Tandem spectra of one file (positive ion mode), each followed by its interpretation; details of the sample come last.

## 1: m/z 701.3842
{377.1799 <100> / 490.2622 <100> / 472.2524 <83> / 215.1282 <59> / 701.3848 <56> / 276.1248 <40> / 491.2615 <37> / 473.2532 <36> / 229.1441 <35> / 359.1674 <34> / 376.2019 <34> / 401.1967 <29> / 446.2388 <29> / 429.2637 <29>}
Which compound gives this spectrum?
Formula candidates: C44H50FN4O3+ (score 0.40, explains 96%). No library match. tR 3.8 min.

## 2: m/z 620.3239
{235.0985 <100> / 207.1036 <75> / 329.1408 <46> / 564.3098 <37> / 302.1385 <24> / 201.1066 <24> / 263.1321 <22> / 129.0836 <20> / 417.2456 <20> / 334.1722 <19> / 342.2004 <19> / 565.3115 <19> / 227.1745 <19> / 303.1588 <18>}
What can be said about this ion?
Neutral losses: C8H13NO5 to 417.2456. Formula: undetermined. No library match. tR 4.5 min.

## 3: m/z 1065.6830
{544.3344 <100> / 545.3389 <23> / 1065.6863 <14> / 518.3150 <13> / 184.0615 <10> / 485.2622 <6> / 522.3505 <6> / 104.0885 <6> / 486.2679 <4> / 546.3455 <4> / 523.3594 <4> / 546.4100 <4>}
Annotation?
Tentative composition C52H104N2NaO14P2+. This ion alone may not settle the call. Some main peaks are unassigned, so the spectrum may be mixed. tR 6.8 min.

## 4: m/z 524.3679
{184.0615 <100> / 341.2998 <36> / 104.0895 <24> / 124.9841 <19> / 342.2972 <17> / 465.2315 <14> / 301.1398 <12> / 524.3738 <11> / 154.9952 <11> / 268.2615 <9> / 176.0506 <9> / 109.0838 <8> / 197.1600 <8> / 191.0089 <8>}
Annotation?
Tentative composition C26H55NO7P+. This scan alone may not settle the call. tR 7.4 min.

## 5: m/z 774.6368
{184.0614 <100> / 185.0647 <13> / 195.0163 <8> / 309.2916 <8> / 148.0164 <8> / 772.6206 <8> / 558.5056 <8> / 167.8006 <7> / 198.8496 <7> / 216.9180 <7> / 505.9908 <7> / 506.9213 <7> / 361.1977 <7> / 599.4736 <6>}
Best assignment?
Ion C44H89NO7P+, likely [M+H]+ of C44H88NO7P; structure open. This scan alone may not settle the call. tR 8.3 min.
Peak formulas, by exact mass: 148.0164: C4H7NO3P+

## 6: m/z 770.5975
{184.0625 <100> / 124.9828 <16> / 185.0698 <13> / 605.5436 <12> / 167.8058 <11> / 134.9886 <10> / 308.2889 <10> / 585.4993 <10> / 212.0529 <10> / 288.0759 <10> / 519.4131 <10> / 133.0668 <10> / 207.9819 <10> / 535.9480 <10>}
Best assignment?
Tentative composition C44H83NO7P+. The selected precursor is its M+2 isotope peak. tR 8.7 min.

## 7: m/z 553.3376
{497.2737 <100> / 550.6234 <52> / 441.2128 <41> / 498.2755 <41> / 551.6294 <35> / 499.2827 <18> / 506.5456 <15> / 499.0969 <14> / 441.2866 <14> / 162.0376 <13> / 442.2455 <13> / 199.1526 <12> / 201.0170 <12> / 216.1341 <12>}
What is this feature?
Neutral losses: C4H8 to 497.2737. Formula: undetermined. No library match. tR 10.5 min.

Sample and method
Source: Homo sapiens
Instrument: maXis
Study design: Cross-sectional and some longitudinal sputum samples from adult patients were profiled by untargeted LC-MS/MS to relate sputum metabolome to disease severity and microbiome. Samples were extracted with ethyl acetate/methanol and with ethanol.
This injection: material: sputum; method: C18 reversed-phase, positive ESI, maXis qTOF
Dataset: Cross Sectional CF Sputum Samples
Accession: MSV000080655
